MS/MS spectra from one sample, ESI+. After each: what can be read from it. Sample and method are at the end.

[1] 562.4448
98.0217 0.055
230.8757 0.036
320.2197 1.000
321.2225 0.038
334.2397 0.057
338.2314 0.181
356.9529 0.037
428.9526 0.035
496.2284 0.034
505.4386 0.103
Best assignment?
Likely formula C32H61NO5 ([M+Na]+, ion C32H61NNaO5+). A better scan would help confirm this. Observed at 23.5 min.
Fragment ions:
- 338.2314 = C17H33NNaO4+
- 320.2197 = C17H31NNaO3+
- 98.0217 = C2H5NNaO2+
Structure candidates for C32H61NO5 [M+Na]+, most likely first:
- 2-(8-pentadecanoyloxypentadecanoylamino)acetic acid, CCCCCCCCCCCCCCC(=O)OC(CCCCCCC)CCCCCCC(=O)NCC(=O)O, p=0.10
- 2-(8-tetradecanoyloxyhexadecanoylamino)acetic acid, CCCCCCCCCCCCCC(=O)OC(CCCCCCCC)CCCCCCC(=O)NCC(=O)O, p=0.06
- CC(C)CCCCCCCCCCCC(=O)OC(CCCCCCCCCC(C)C)CC(=O)NCC(=O)O, p=0.05
- CC(C)CCCCCCCCCCCC(CC(=O)NCC(=O)O)OC(=O)CCCCCCCCCC(C)C (in silico), p=0.04
- CCCCCCCCCCCCCC(=O)OC(CCCCCCCCCCCCC)CC(=O)NCC(=O)O (in silico), p=0.03
- not listed, p=0.72

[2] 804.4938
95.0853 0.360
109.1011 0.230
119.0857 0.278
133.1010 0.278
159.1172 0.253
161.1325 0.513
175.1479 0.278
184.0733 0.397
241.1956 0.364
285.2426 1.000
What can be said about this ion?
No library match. Formula: undetermined. Fragments with one fitting formula: 161.1325 C12H17+, 159.1172 C12H15+, 133.1010 C10H13+, 119.0857 C9H11+, 109.1011 C8H13+, 95.0853 C7H11+. Observed at 23.5 min.

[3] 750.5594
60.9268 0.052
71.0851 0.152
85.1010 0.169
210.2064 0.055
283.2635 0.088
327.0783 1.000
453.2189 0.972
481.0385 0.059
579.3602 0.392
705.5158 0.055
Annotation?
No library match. Formula: undetermined. Fragments with one fitting formula: 85.1010 C6H13+, 71.0851 C5H11+. Observed at 23.5 min.

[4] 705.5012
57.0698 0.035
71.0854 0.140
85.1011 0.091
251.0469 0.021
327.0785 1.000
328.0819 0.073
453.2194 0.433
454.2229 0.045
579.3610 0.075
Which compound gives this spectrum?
Best ion formula, uncertain: C45H70O4P+. Class: Organic phosphoric acids and derivatives. Observed at 23.6 min.
Fragment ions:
- 579.3610 = C36H52O4P+
- 453.2194 = C27H34O4P+
- 327.0785 = C18H16O4P+
- 85.1011 = C6H13+
- 71.0854 = C5H11+
Structure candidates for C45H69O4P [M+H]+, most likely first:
- tris(2-nonylphenyl) phosphate, CCCCCCCCCc1ccccc1OP(=O)(Oc1ccccc1CCCCCCCCC)Oc1ccccc1CCCCCCCCC, p=0.09
- tris[2-(7-methyloctyl)phenyl] phosphate, CC(C)CCCCCCc1ccccc1OP(=O)(Oc1ccccc1CCCCCCC(C)C)Oc1ccccc1CCCCCCC(C)C, p=0.07
- tris(4-nonylphenyl) phosphate, CCCCCCCCCc1ccc(OP(=O)(Oc2ccc(CCCCCCCCC)cc2)Oc2ccc(CCCCCCCCC)cc2)cc1, p=0.07
- CCCCCCC(C)(C)c1ccc(OP(=O)(Oc2ccc(C(C)(C)CCCCCC)cc2)Oc2ccc(C(C)(C)CCCCCC)cc2)cc1 (in silico), p=0.04
- not listed, p=0.73

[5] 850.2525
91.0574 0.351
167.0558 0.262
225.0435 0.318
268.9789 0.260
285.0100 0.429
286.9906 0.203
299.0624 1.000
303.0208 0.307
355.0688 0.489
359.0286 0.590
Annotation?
Reads as siloxane background ion. Observed at 23.6 min.

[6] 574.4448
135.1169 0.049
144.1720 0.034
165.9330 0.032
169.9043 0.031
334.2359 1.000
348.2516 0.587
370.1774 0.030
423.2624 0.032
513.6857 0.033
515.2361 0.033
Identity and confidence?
Likely formula C33H61NO5 ([M+Na]+, ion C33H61NNaO5+). A better scan would help confirm this. Observed at 23.7 min.
Fragment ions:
- 348.2516 = C19H35NNaO3+
- 334.2359 = C18H33NNaO3+
- 135.1169 = C10H15+
Structure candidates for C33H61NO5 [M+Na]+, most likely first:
- CC(C)CCCCCCCC=CCCC(=O)OC(CCCCCCCCCCC(C)C)CC(=O)NCC(=O)O, p=0.21
- 2-[8-[(Z)-pentadec-9-enoyl]oxyhexadecanoylamino]acetic acid, CCCCCC=CCCCCCCCC(=O)OC(CCCCCCCC)CCCCCCC(=O)NCC(=O)O, p=0.12
- not listed, p=0.67

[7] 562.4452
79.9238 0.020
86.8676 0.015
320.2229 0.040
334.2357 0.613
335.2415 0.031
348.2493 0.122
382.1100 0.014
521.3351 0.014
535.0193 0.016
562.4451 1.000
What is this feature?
Likely formula C32H61NO5 ([M+Na]+, ion C32H61NNaO5+). A better scan would help confirm this. Observed at 23.7 min.
Fragment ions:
- 562.4451 = C32H61NNaO5+ (precursor)
- 334.2357 = C18H33NNaO3+
Structure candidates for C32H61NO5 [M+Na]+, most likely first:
- 2-(8-pentadecanoyloxypentadecanoylamino)acetic acid, CCCCCCCCCCCCCCC(=O)OC(CCCCCCC)CCCCCCC(=O)NCC(=O)O, p=0.10
- 2-(8-tetradecanoyloxyhexadecanoylamino)acetic acid, CCCCCCCCCCCCCC(=O)OC(CCCCCCCC)CCCCCCC(=O)NCC(=O)O, p=0.06
- CC(C)CCCCCCCCCCCC(=O)OC(CCCCCCCCCC(C)C)CC(=O)NCC(=O)O, p=0.05
- CC(C)CCCCCCCCCCCC(CC(=O)NCC(=O)O)OC(=O)CCCCCCCCCC(C)C (in silico), p=0.04
- CCCCCCCCCCCCCC(=O)OC(CCCCCCCCCCCCC)CC(=O)NCC(=O)O (in silico), p=0.03
- not listed, p=0.72

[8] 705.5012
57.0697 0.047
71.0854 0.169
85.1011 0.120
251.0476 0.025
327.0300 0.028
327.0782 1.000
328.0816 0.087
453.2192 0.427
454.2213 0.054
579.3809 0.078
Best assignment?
Best ion formula, uncertain: C45H70O4P+. Observed at 23.7 min.
Fragment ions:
- 453.2192 = C27H34O4P+
- 327.0782 = C18H16O4P+
- 85.1011 = C6H13+
- 71.0854 = C5H11+
- 57.0697 = C4H9+
Structure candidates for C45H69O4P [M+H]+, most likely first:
- tris(2-nonylphenyl) phosphate, CCCCCCCCCc1ccccc1OP(=O)(Oc1ccccc1CCCCCCCCC)Oc1ccccc1CCCCCCCCC, p=0.09
- tris[2-(7-methyloctyl)phenyl] phosphate, CC(C)CCCCCCc1ccccc1OP(=O)(Oc1ccccc1CCCCCCC(C)C)Oc1ccccc1CCCCCCC(C)C, p=0.07
- tris(4-nonylphenyl) phosphate, CCCCCCCCCc1ccc(OP(=O)(Oc2ccc(CCCCCCCCC)cc2)Oc2ccc(CCCCCCCCC)cc2)cc1, p=0.07
- CCCCCCC(C)(C)c1ccc(OP(=O)(Oc2ccc(C(C)(C)CCCCCC)cc2)Oc2ccc(C(C)(C)CCCCCC)cc2)cc1 (in silico), p=0.04
- not listed, p=0.73

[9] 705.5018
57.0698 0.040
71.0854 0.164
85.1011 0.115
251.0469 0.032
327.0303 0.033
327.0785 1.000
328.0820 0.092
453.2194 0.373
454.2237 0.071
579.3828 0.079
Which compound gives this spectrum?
Best ion formula, uncertain: C45H70O4P+. Class: Organic phosphoric acids and derivatives. Observed at 23.7 min.
Fragment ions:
- 453.2194 = C27H34O4P+
- 327.0785 = C18H16O4P+
- 85.1011 = C6H13+
- 71.0854 = C5H11+
Structure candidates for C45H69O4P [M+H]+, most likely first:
- tris(2-nonylphenyl) phosphate, CCCCCCCCCc1ccccc1OP(=O)(Oc1ccccc1CCCCCCCCC)Oc1ccccc1CCCCCCCCC, p=0.09
- tris[2-(7-methyloctyl)phenyl] phosphate, CC(C)CCCCCCc1ccccc1OP(=O)(Oc1ccccc1CCCCCCC(C)C)Oc1ccccc1CCCCCCC(C)C, p=0.07
- tris(4-nonylphenyl) phosphate, CCCCCCCCCc1ccc(OP(=O)(Oc2ccc(CCCCCCCCC)cc2)Oc2ccc(CCCCCCCCC)cc2)cc1, p=0.07
- CCCCCCC(C)(C)c1ccc(OP(=O)(Oc2ccc(C(C)(C)CCCCCC)cc2)Oc2ccc(C(C)(C)CCCCCC)cc2)cc1 (in silico), p=0.04
- not listed, p=0.73

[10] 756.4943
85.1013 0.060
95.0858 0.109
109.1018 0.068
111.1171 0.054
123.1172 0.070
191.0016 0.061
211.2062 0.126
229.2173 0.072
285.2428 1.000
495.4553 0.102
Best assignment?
Probably SQDG 28:0, C37H70O12S, as [M+NH4]+. Observed at 23.8 min.
Fragment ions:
- 495.4553 = C35H59O+
- 285.2428 = C17H33O3+
- 229.2173 = C14H29O2+
- 211.2062 = C14H27O+
- 191.0016 = C6H7O5S+
- 123.1172 = C9H15+
- 111.1171 = C8H15+
- 109.1018 = C8H13+
- 95.0858 = C7H11+
- 85.1013 = C6H13+

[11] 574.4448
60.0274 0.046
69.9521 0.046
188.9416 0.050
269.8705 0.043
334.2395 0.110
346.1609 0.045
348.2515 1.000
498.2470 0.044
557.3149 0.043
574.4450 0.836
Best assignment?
Likely formula C33H61NO5 ([M+Na]+, ion C33H61NNaO5+). A better scan would help confirm this. Observed at 23.8 min.
Fragment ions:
- 574.4450 = C33H61NNaO5+ (precursor)
- 348.2515 = C19H35NNaO3+
Structure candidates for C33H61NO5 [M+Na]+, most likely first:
- CC(C)CCCCCCCC=CCCC(=O)OC(CCCCCCCCCCC(C)C)CC(=O)NCC(=O)O, p=0.19
- 2-[8-[(Z)-pentadec-9-enoyl]oxyhexadecanoylamino]acetic acid, CCCCCC=CCCCCCCCC(=O)OC(CCCCCCCC)CCCCCCC(=O)NCC(=O)O, p=0.11
- not listed, p=0.70

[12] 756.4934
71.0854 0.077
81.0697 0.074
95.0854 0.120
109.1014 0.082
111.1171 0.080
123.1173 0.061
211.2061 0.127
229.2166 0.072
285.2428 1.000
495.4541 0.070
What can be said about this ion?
Probably SQDG 28:0, C37H70O12S, as [M+NH4]+. Observed at 23.9 min.
Fragment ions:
- 285.2428 = C17H33O3+
- 229.2166 = C14H29O2+
- 211.2061 = C14H27O+
- 123.1173 = C9H15+
- 111.1171 = C8H15+
- 109.1014 = C8H13+
- 95.0854 = C7H11+
- 81.0697 = C6H9+
- 71.0854 = C5H11+

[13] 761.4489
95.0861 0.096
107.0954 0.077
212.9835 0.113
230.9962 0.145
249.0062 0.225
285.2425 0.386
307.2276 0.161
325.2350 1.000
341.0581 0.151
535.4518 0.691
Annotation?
Likely formula C37H70O12S ([M+Na]+, ion C37H70NaO12S+). Class: Glycerolipids. A better scan would help confirm this. Observed at 23.9 min.
Fragment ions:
- 535.4518 = C32H64NaO2S+
- 325.2350 = C17H34NaO4+
- 307.2276 = C19H31O3+
- 285.2425 = C17H33O3+
- 249.0062 = C8H9O7S+
- 230.9962 = C8H7O6S+
- 212.9835 = C6H6NaO5S+
- 95.0861 = C7H11+

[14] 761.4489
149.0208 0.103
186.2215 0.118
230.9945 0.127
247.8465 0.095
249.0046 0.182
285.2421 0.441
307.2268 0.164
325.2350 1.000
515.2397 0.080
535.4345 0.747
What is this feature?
Tentatively the lipid SQDG 28:0 (C37H70O12S, [M+Na]+). Observed at 24.0 min.
Fragment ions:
- 325.2350 = C17H34NaO4+
- 307.2268 = C19H31O3+
- 285.2421 = C17H33O3+
- 249.0046 = C6H10NaO7S+
- 230.9945 = C6H8NaO6S+
- 149.0208 = C6H6NaO3+

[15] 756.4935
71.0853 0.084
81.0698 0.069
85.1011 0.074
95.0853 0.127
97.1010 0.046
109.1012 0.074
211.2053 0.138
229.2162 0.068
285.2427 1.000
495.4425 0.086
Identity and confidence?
Probably SQDG 28:0, C37H70O12S, as [M+NH4]+. Observed at 24.0 min.
Fragment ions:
- 495.4425 = C31H59O4+
- 285.2427 = C17H33O3+
- 229.2162 = C14H29O2+
- 211.2053 = C14H27O+
- 109.1012 = C8H13+
- 97.1010 = C7H13+
- 95.0853 = C7H11+
- 85.1011 = C6H13+
- 81.0698 = C6H9+
- 71.0853 = C5H11+

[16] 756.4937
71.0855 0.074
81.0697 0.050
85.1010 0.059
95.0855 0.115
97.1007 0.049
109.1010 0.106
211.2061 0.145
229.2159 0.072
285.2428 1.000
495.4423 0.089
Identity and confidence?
Probably SQDG 28:0, C37H70O12S, as [M+NH4]+. Observed at 24.0 min.
Fragment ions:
- 495.4423 = C31H59O4+
- 285.2428 = C17H33O3+
- 229.2159 = C14H29O2+
- 211.2061 = C14H27O+
- 109.1010 = C8H13+
- 97.1007 = C7H13+
- 95.0855 = C7H11+
- 85.1010 = C6H13+
- 81.0697 = C6H9+
- 71.0855 = C5H11+

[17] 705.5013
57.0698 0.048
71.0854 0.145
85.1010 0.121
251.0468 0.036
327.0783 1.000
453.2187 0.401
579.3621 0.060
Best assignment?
Best ion formula, uncertain: C45H70O4P+. Observed at 24.0 min.
Fragment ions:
- 579.3621 = C36H52O4P+
- 453.2187 = C27H34O4P+
- 327.0783 = C18H16O4P+
- 85.1010 = C6H13+
- 71.0854 = C5H11+
- 57.0698 = C4H9+
Structure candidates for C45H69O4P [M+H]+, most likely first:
- tris(2-nonylphenyl) phosphate, CCCCCCCCCc1ccccc1OP(=O)(Oc1ccccc1CCCCCCCCC)Oc1ccccc1CCCCCCCCC, p=0.09
- tris[2-(7-methyloctyl)phenyl] phosphate, CC(C)CCCCCCc1ccccc1OP(=O)(Oc1ccccc1CCCCCCC(C)C)Oc1ccccc1CCCCCCC(C)C, p=0.07
- tris(4-nonylphenyl) phosphate, CCCCCCCCCc1ccc(OP(=O)(Oc2ccc(CCCCCCCCC)cc2)Oc2ccc(CCCCCCCCC)cc2)cc1, p=0.07
- CCCCCCC(C)(C)c1ccc(OP(=O)(Oc2ccc(C(C)(C)CCCCCC)cc2)Oc2ccc(C(C)(C)CCCCCC)cc2)cc1 (in silico), p=0.04
- not listed, p=0.73

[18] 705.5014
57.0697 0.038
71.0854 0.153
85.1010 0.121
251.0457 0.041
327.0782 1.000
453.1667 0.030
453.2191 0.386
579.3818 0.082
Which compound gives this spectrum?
Best ion formula, uncertain: C45H70O4P+. Observed at 24.1 min.
Fragment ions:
- 453.2191 = C27H34O4P+
- 327.0782 = C18H16O4P+
- 85.1010 = C6H13+
- 71.0854 = C5H11+
Structure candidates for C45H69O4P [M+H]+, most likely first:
- tris(2-nonylphenyl) phosphate, CCCCCCCCCc1ccccc1OP(=O)(Oc1ccccc1CCCCCCCCC)Oc1ccccc1CCCCCCCCC, p=0.09
- tris[2-(7-methyloctyl)phenyl] phosphate, CC(C)CCCCCCc1ccccc1OP(=O)(Oc1ccccc1CCCCCCC(C)C)Oc1ccccc1CCCCCCC(C)C, p=0.07
- tris(4-nonylphenyl) phosphate, CCCCCCCCCc1ccc(OP(=O)(Oc2ccc(CCCCCCCCC)cc2)Oc2ccc(CCCCCCCCC)cc2)cc1, p=0.07
- CCCCCCC(C)(C)c1ccc(OP(=O)(Oc2ccc(C(C)(C)CCCCCC)cc2)Oc2ccc(C(C)(C)CCCCCC)cc2)cc1 (in silico), p=0.04
- not listed, p=0.73

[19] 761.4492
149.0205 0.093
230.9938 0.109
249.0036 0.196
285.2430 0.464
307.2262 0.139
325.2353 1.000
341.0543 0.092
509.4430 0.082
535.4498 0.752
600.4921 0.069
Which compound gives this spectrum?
Likely formula C37H70O12S ([M+Na]+, ion C37H70NaO12S+). Class: Glycerolipids. A better scan would help confirm this. Observed at 24.1 min.
Fragment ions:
- 341.0543 = C11H17O10S+
- 325.2353 = C17H34NaO4+
- 307.2262 = C19H31O3+
- 285.2430 = C17H33O3+
- 230.9938 = C6H8NaO6S+
- 149.0205 = C6H6NaO3+

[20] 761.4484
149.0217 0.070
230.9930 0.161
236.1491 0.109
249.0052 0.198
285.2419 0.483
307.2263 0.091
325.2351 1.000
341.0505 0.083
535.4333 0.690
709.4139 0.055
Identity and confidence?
Tentatively the lipid SQDG 28:0 (C37H70O12S, [M+Na]+). Observed at 24.1 min.
Fragment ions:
- 535.4333 = C31H60NaO5+
- 325.2351 = C17H34NaO4+
- 307.2263 = C19H31O3+
- 285.2419 = C17H33O3+
- 149.0217 = C6H6NaO3+

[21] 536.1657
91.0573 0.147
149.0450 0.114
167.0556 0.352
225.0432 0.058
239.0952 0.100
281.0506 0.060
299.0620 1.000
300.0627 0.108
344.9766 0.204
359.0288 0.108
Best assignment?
Reads as siloxane background ion. Observed at 24.1 min.

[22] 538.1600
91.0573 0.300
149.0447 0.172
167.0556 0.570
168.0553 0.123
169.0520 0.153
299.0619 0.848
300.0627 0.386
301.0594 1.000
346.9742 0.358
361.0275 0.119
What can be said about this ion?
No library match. Formula: undetermined. Fragments with one fitting formula: 168.0553 C10H6N3+, 149.0447 C5H9O5+. Observed at 24.2 min.

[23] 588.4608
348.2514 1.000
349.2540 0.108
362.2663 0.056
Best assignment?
Likely formula C34H63NO5 ([M+Na]+, ion C34H63NNaO5+). Observed at 24.2 min.
Fragment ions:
- 362.2663 = C20H37NNaO3+
- 348.2514 = C19H35NNaO3+
Structure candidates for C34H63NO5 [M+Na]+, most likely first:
- CC(C)CCCCCCCC=CCCC(=O)OC(CCCCCCCCCCCC(C)C)CC(=O)NCC(=O)O, p=0.30
- CCCCCC=CCCCCCCCC(=O)OC(CCCCCCCC)CCCCCCCC(=O)NCC(=O)O, p=0.14
- 2-[9-[(Z)-tetradec-9-enoyl]oxyoctadecanoylamino]acetic acid, CCCCC=CCCCCCCCC(=O)OC(CCCCCCCCC)CCCCCCCC(=O)NCC(=O)O, p=0.03
- not listed, p=0.53

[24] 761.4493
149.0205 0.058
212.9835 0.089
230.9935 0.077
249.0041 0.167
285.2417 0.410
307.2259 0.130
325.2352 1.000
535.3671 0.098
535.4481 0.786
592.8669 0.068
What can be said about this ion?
Likely formula C37H70O12S ([M+Na]+, ion C37H70NaO12S+). A better scan would help confirm this. Observed at 24.2 min.
Fragment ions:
- 535.3671 = C28H55O7S+
- 325.2352 = C17H34NaO4+
- 307.2259 = C19H31O3+
- 285.2417 = C17H33O3+
- 212.9835 = C6H6NaO5S+
- 149.0205 = C6H6NaO3+

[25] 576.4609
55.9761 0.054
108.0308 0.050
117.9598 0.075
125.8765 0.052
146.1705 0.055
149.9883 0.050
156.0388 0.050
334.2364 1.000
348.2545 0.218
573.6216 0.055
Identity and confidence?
Likely NAGly 15:0/16:0, CCCCCCCCCCCCCCC(=O)OC(CCCCCCCC)CCCCCCC(=O)NCC(=O)O or a close isomer (C33H63NO5, [M+Na]+). A better scan would help confirm this. Observed at 24.2 min.
Fragment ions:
- 334.2364 = C18H33NNaO3+
Structure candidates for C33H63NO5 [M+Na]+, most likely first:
- Topostin B-553, CCCCCCCCCCCCCC(CC(=O)NCC(=O)O)OC(=O)CCCCCCCCCCCC(C)C, p=0.26
- NAGly 15:0/16:0, CCCCCCCCCCCCCCC(=O)OC(CCCCCCCC)CCCCCCC(=O)NCC(=O)O, p=0.24
- CC(C)CCCCCCCCCCCC(=O)OC(CCCCCCCCCCC(C)C)CC(=O)NCC(=O)O, p=0.07
- CC(C)CCCCCCCCCCCC(CC(=O)NCC(=O)O)OC(=O)CCCCCCCCCCC(C)C, p=0.05
- not listed, p=0.38

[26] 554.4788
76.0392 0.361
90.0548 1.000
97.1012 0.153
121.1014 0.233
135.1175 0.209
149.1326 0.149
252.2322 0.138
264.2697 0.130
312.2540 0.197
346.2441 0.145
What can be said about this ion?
[M+H]+ of C33H63NO5; a weak lead is CC(C)CCCCCCCCCCCC(=O)OC(CCCCCCCCCCC(C)C)CC(=O)NCC(=O)O or something close to it. Class: Carboxylic acids and derivatives. A better scan would help confirm this. Observed at 24.3 min.
Fragment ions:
- 312.2540 = C18H34NO3+
- 264.2697 = C18H34N+
- 252.2322 = C16H30NO+
- 149.1326 = C11H17+
- 135.1175 = C10H15+
- 121.1014 = C9H13+
- 97.1012 = C7H13+
- 90.0548 = C3H8NO2+
- 76.0392 = C2H6NO2+
Structure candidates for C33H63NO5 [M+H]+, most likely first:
- Topostin B-553, CCCCCCCCCCCCCC(CC(=O)NCC(=O)O)OC(=O)CCCCCCCCCCCC(C)C, p=0.08
- CC(C)CCCCCCCCCCCC(=O)OC(CCCCCCCCCCC(C)C)CC(=O)NCC(=O)O, p=0.04
- not listed, p=0.88

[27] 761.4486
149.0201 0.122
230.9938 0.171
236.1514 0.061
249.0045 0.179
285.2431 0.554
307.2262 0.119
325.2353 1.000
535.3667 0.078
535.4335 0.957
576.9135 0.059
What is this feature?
Tentatively the lipid SQDG 28:0 (C37H70O12S, [M+Na]+). Observed at 24.3 min.
Fragment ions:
- 535.4335 = C31H60NaO5+
- 535.3667 = C28H55O7S+
- 325.2353 = C17H34NaO4+
- 307.2262 = C19H31O3+
- 285.2431 = C17H33O3+
- 249.0045 = C6H10NaO7S+
- 230.9938 = C6H8NaO6S+
- 149.0201 = C6H6NaO3+

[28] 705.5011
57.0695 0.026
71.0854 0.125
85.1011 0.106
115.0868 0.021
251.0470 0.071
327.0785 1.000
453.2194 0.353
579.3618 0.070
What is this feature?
Best ion formula, uncertain: C45H70O4P+. Observed at 24.3 min.
Fragment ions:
- 579.3618 = C36H52O4P+
- 453.2194 = C27H34O4P+
- 327.0785 = C18H16O4P+
- 251.0470 = C12H12O4P+
- 85.1011 = C6H13+
- 71.0854 = C5H11+
Structure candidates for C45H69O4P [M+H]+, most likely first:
- tris(2-nonylphenyl) phosphate, CCCCCCCCCc1ccccc1OP(=O)(Oc1ccccc1CCCCCCCCC)Oc1ccccc1CCCCCCCCC, p=0.09
- tris[2-(7-methyloctyl)phenyl] phosphate, CC(C)CCCCCCc1ccccc1OP(=O)(Oc1ccccc1CCCCCCC(C)C)Oc1ccccc1CCCCCCC(C)C, p=0.07
- tris(4-nonylphenyl) phosphate, CCCCCCCCCc1ccc(OP(=O)(Oc2ccc(CCCCCCCCC)cc2)Oc2ccc(CCCCCCCCC)cc2)cc1, p=0.07
- CCCCCCC(C)(C)c1ccc(OP(=O)(Oc2ccc(C(C)(C)CCCCCC)cc2)Oc2ccc(C(C)(C)CCCCCC)cc2)cc1 (in silico), p=0.04
- not listed, p=0.73

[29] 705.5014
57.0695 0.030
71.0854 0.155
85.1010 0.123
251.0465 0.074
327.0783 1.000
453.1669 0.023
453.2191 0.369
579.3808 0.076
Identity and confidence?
Best ion formula, uncertain: C45H70O4P+. Observed at 24.3 min.
Fragment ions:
- 453.2191 = C27H34O4P+
- 327.0783 = C18H16O4P+
- 251.0465 = C12H12O4P+
- 85.1010 = C6H13+
- 71.0854 = C5H11+
Structure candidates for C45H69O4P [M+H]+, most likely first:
- tris(2-nonylphenyl) phosphate, CCCCCCCCCc1ccccc1OP(=O)(Oc1ccccc1CCCCCCCCC)Oc1ccccc1CCCCCCCCC, p=0.09
- tris[2-(7-methyloctyl)phenyl] phosphate, CC(C)CCCCCCc1ccccc1OP(=O)(Oc1ccccc1CCCCCCC(C)C)Oc1ccccc1CCCCCCC(C)C, p=0.07
- tris(4-nonylphenyl) phosphate, CCCCCCCCCc1ccc(OP(=O)(Oc2ccc(CCCCCCCCC)cc2)Oc2ccc(CCCCCCCCC)cc2)cc1, p=0.07
- CCCCCCC(C)(C)c1ccc(OP(=O)(Oc2ccc(C(C)(C)CCCCCC)cc2)Oc2ccc(C(C)(C)CCCCCC)cc2)cc1 (in silico), p=0.04
- not listed, p=0.73

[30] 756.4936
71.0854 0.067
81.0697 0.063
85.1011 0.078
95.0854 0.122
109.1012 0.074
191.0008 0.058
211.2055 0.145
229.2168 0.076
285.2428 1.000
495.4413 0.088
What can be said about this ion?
Probably SQDG 28:0, C37H70O12S, as [M+NH4]+. Observed at 24.3 min.
Fragment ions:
- 495.4413 = C31H59O4+
- 285.2428 = C17H33O3+
- 229.2168 = C14H29O2+
- 211.2055 = C14H27O+
- 191.0008 = C6H7O5S+
- 109.1012 = C8H13+
- 95.0854 = C7H11+
- 85.1011 = C6H13+
- 81.0697 = C6H9+
- 71.0854 = C5H11+

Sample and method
Source given for the study: environmental samples
Mass spectrometer: Q Exactive
Preparation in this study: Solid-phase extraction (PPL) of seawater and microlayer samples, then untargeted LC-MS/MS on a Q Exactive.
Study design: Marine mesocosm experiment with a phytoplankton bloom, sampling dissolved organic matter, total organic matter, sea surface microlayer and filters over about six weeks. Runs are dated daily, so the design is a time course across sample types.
Setting: seaspray mesocosm
Material: total organic matter
Extract: solid-phase extraction (PPL)
Data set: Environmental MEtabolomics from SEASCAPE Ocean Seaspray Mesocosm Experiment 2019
